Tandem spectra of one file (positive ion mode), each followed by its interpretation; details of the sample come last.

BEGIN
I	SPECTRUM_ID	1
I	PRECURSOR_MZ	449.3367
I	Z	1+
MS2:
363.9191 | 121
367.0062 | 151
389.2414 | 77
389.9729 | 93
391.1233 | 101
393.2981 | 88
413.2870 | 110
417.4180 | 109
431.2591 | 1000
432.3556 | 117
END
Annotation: Tentative composition C26H45N2O4+. This scan alone may not settle the call. Much of the strong signal is not assigned to this ion. Observed at 719 s.

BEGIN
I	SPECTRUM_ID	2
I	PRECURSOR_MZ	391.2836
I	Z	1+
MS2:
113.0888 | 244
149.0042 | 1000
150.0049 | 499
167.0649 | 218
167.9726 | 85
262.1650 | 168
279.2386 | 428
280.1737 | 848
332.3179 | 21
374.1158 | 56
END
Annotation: Tentative composition C24H39O4+. This scan alone may not settle the call. Much of the strong signal is not assigned to this ion. Observed at 720 s.

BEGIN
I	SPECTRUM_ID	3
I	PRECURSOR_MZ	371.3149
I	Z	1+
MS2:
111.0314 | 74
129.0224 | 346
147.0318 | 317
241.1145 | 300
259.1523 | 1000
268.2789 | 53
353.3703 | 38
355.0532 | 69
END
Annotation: Composition C22H43O4+; not identified further. This scan alone may not settle the call. Much of the strong signal is not assigned to this ion. Observed at 724 s.

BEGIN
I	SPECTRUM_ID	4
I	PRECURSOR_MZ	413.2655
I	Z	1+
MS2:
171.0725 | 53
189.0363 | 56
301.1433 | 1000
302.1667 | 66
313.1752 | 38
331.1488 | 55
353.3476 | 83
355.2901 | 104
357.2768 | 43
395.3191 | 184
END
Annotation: Tentative composition C24H38NaO4+. Observed at 726 s.

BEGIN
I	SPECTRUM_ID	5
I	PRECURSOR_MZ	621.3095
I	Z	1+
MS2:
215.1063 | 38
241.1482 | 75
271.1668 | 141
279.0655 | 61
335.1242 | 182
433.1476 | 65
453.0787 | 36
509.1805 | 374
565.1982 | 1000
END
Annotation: Composition C33H51O7P2+; not identified further. This scan alone may not settle the call. Much of the strong signal is not assigned to this ion. Observed at 738 s.

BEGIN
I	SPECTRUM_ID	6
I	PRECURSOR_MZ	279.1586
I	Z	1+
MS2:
95.0855 | 33
121.1005 | 20
123.1161 | 32
125.0424 | 21
149.0233 | 1000 C8H5O3+
177.0226 | 20
220.9701 | 33
223.0515 | 81
262.1799 | 28
END
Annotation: Tentatively Dibutyl phthalate, CCCCOC(=O)c1ccccc1C(=O)OCCCC or a related isomer (C16H22O4, [M+H]+). Class: Benzene and substituted derivatives. Estimated probability 0.51. Observed at 738 s.
Chance of each structure for C16H22O4 [M+H]+: Dibutyl phthalate, CCCCOC(=O)c1ccccc1C(=O)OCCCC, p=0.51; Diisobutyl phthalate, CC(C)COC(=O)c1ccccc1C(=O)OCC(C)C, p=0.07; MEHP, CCCCC(CC)COC(=O)c1ccccc1C(=O)O, p=0.05; other, p=0.37

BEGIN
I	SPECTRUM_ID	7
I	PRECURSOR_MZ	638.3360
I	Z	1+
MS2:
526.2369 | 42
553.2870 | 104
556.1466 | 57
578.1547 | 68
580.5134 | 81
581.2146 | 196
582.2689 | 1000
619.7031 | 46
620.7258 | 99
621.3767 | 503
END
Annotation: Tentative composition C33H54NO7P2+. Another ion of the same compound would help confirm this. Observed at 739 s.

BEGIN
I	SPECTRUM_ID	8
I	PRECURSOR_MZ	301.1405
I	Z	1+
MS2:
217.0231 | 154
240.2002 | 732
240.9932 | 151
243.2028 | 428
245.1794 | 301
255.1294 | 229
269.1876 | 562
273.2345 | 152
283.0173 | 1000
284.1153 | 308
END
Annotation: Tentative composition C16H22NaO4+. This scan alone may not settle the call. Much of the strong signal is not assigned to this ion. Observed at 748 s.

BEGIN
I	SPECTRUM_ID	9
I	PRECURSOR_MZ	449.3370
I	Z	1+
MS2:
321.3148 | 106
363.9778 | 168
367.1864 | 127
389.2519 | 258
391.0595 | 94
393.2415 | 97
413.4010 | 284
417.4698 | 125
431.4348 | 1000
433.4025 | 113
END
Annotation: Tentative composition C26H45N2O4+. This scan alone may not settle the call. Much of the strong signal is not assigned to this ion. Observed at 750 s.

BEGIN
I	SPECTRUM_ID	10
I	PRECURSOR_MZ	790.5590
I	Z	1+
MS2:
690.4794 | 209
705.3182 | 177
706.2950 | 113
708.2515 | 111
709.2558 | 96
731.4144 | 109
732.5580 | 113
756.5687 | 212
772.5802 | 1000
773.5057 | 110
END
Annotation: Tentative composition C42H81NO10P+. This scan alone may not settle the call. Much of the strong signal is not assigned to this ion. Observed at 755 s.

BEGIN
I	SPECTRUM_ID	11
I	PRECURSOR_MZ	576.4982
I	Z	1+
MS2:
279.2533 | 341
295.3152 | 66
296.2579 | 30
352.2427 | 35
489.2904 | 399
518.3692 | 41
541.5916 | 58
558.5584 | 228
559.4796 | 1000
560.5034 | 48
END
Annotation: Tentative composition C36H66NO4+. This scan alone may not settle the call. Observed at 768 s.

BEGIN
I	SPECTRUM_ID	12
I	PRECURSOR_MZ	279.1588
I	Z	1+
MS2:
137.1315 | 23
149.0233 | 1000 C8H5O3+
220.9683 | 28
262.1830 | 36
END
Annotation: Likely formula C16H22O4 ([M+H]+, ion C16H23O4+). Class: Benzene and substituted derivatives. This scan alone may not settle the call. Estimated probability 0.80. Observed at 775 s.
Chance of each structure for C16H22O4 [M+H]+: Dibutyl phthalate, CCCCOC(=O)c1ccccc1C(=O)OCCCC, p=0.29; Octyl hydrogen phthalate, CCCCCCCCOC(=O)c1ccccc1C(=O)O, p=0.06; Diisobutyl phthalate, CC(C)COC(=O)c1ccccc1C(=O)OCC(C)C, p=0.04; other, p=0.61

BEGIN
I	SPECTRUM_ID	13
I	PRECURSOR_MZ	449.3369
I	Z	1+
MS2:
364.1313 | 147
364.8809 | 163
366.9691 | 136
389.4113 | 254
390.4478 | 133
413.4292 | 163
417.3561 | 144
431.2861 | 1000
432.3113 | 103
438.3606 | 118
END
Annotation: Tentative composition C26H45N2O4+. This scan alone may not settle the call. Much of the strong signal is not assigned to this ion. Observed at 779 s.

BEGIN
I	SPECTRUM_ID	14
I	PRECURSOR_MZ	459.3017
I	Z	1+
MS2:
128.9535 | 22
235.0522 | 29
291.1146 | 279 C16H20O3P+
347.1769 | 1000 C20H28O3P+
403.2390 | 103 C24H36O3P+ loss of C4H8
END
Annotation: Tentative composition C28H44O3P+. Class: Benzene and substituted derivatives. Estimated probability 0.78. Observed at 787 s.
Chance of each structure for C28H43O3P [M+H]+: bis(2,4-ditert-butylphenyl) hydrogen phosphite, CC(C)(C)c1ccc(OP(O)Oc2ccc(C(C)(C)C)cc2C(C)(C)C)c(C(C)(C)C)c1, p=0.45; other, p=0.55

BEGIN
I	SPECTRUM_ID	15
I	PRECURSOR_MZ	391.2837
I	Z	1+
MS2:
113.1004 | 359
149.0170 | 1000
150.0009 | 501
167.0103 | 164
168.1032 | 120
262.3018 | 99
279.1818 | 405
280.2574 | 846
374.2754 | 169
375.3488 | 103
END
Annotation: Tentative composition C24H39O4+. This scan alone may not settle the call. Much of the strong signal is not assigned to this ion. Observed at 796 s.

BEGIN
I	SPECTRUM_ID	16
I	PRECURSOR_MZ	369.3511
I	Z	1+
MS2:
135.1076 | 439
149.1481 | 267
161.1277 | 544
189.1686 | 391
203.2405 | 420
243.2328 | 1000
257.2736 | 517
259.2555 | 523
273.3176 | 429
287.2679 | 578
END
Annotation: Composition C27H45+; not identified further. This scan alone may not settle the call. Much of the strong signal is not assigned to this ion. Observed at 801 s.

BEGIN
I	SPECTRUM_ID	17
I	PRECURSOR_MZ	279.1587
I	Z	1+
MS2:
149.0233 | 1000 C8H5O3+
262.1810 | 32
END
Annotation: Likely formula C16H22O4 ([M+H]+, ion C16H23O4+). Class: Benzene and substituted derivatives. Estimated probability 0.77. Observed at 808 s.
Chance of each structure for C16H22O4 [M+H]+: Dibutyl phthalate, CCCCOC(=O)c1ccccc1C(=O)OCCCC, p=0.27; Diisobutyl phthalate, CC(C)COC(=O)c1ccccc1C(=O)OCC(C)C, p=0.08; Octyl hydrogen phthalate, CCCCCCCCOC(=O)c1ccccc1C(=O)O, p=0.07; other, p=0.58

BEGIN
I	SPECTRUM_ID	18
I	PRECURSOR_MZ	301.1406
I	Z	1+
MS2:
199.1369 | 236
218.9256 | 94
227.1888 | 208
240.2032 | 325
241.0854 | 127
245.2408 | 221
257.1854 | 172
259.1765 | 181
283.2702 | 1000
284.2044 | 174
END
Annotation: Tentative composition C16H22NaO4+. This scan alone may not settle the call. Much of the strong signal is not assigned to this ion. Observed at 816 s.

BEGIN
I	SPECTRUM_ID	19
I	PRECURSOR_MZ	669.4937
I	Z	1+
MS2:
146.9818 | 137 C2H5NaO4P+
446.4354 | 30
464.4463 | 32
486.4279 | 1000 C30H57NNaO2+
610.4199 | 448 C32H62NNaO6P+ loss of C3H9N
669.4981 | 38 precursor
END
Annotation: A weak lead: SM 30:1;O2, C35H71N2O6P, [M+Na]+. Estimated probability 0.54. Observed at 816 s.

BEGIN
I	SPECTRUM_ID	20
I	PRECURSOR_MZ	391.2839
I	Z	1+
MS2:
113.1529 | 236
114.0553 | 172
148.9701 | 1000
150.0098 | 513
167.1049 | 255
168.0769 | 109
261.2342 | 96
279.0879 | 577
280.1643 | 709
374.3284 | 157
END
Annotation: Tentative composition C24H39O4+. This scan alone may not settle the call. Much of the strong signal is not assigned to this ion. Observed at 819 s.

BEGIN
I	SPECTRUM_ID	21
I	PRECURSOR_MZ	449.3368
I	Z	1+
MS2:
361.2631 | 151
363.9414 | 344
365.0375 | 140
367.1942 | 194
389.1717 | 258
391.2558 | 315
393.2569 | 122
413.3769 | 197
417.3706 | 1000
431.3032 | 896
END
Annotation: Tentative composition C26H45N2O4+. This scan alone may not settle the call. Much of the strong signal is not assigned to this ion. Observed at 822 s.

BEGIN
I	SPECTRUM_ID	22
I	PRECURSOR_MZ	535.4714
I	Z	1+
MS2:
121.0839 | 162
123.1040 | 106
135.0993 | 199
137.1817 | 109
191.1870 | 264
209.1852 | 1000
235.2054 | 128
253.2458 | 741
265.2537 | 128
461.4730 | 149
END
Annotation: Composition C34H63O4+; not identified further. This scan alone may not settle the call. Much of the strong signal is not assigned to this ion. Observed at 827 s.

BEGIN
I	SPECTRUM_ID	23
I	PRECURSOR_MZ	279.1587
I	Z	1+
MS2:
149.0233 | 1000 C8H5O3+
220.9699 | 20
246.0266 | 20
262.1779 | 37
END
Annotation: Likely formula C16H22O4 ([M+H]+, ion C16H23O4+). Class: Benzene and substituted derivatives. Estimated probability 0.98. Observed at 831 s.
Chance of each structure for C16H22O4 [M+H]+: Dibutyl phthalate, CCCCOC(=O)c1ccccc1C(=O)OCCCC, p=0.30; Diisobutyl phthalate, CC(C)COC(=O)c1ccccc1C(=O)OCC(C)C, p=0.11; MEHP, CCCCC(CC)COC(=O)c1ccccc1C(=O)O, p=0.07; Octyl hydrogen phthalate, CCCCCCCCOC(=O)c1ccccc1C(=O)O, p=0.05; other, p=0.47

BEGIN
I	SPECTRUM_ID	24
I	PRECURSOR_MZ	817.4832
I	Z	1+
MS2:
264.9190 | 25
282.9490 | 1000 C6H4O11P+
535.4747 | 307
547.2402 | 27
557.4233 | 285
575.4345 | 53
END
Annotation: Tentative composition C40H75NaO13P+. Estimated probability 0.61. Observed at 832 s.

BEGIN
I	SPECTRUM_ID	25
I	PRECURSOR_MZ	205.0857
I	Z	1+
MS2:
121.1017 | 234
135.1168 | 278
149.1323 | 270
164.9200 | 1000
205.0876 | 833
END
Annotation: Composition C12H13O3+; not identified further. This scan alone may not settle the call. Observed at 838 s.

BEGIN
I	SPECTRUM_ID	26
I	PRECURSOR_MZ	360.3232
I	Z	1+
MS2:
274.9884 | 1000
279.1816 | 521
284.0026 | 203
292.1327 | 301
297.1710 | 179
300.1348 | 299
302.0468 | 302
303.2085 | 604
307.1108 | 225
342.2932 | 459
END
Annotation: Tentative composition C22H43NNaO+. Another ion of the same compound would help confirm this. Much of the strong signal is not assigned to this ion. Observed at 843 s.

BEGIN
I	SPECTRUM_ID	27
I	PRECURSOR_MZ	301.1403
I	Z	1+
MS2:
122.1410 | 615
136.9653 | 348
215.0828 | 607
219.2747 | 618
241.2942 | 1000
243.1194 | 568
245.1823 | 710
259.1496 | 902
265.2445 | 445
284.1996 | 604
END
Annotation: Composition C16H22NaO4+; not identified further. Another ion of the same compound would help confirm this. Much of the strong signal is not assigned to this ion. Observed at 845 s.

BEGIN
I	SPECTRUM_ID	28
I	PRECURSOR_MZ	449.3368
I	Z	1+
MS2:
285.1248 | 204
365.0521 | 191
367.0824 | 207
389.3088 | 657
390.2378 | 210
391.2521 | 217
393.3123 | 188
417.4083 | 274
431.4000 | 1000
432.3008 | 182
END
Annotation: Tentative composition C26H45N2O4+. Much of the strong signal is not assigned to this ion. Observed at 848 s.

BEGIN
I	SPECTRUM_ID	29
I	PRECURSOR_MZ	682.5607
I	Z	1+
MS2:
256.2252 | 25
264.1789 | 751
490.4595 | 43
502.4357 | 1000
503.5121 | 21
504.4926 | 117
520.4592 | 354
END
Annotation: Composition C40H76NO7+; not identified further. This scan alone may not settle the call. Observed at 858 s.

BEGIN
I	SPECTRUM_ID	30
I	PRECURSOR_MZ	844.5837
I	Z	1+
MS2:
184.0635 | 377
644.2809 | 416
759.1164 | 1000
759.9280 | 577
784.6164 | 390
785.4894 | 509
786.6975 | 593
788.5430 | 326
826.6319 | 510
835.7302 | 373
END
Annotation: Tentative composition C49H83NO8P+. Much of the strong signal is not assigned to this ion. Observed at 862 s.

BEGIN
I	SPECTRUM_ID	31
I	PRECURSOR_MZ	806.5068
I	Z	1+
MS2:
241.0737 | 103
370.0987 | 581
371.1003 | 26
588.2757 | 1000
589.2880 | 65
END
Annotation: Tentative composition C48H69N3NaO6+. This scan alone may not settle the call. Observed at 864 s.

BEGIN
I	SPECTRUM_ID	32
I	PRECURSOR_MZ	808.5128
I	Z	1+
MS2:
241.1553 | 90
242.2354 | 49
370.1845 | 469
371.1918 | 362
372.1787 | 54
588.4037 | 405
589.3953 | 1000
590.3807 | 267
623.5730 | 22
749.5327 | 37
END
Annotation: Tentative composition C48H69N3NaO6+. The selected precursor is its M+2 isotope peak. Estimated probability 0.70. Observed at 870 s.

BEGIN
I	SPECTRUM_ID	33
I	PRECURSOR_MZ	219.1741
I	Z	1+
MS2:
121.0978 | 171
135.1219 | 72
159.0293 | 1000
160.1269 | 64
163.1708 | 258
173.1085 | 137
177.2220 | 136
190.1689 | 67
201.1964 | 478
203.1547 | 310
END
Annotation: Tentative composition C15H23O+. This scan alone may not settle the call. Much of the strong signal is not assigned to this ion. Observed at 876 s.

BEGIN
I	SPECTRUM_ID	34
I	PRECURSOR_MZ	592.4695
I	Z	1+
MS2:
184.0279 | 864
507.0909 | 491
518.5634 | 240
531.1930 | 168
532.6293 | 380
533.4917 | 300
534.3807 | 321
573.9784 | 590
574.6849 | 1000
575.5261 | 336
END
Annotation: Composition C32H67NO6P+; not identified further. This scan alone may not settle the call. Much of the strong signal is not assigned to this ion. Observed at 880 s.

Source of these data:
Source: Homo sapiens
MS platform: LTQ Velos ETD
Clinical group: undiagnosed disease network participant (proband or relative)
Method: LC-MS/MS lipidomics positive mode
Material: blood plasma
Dataset: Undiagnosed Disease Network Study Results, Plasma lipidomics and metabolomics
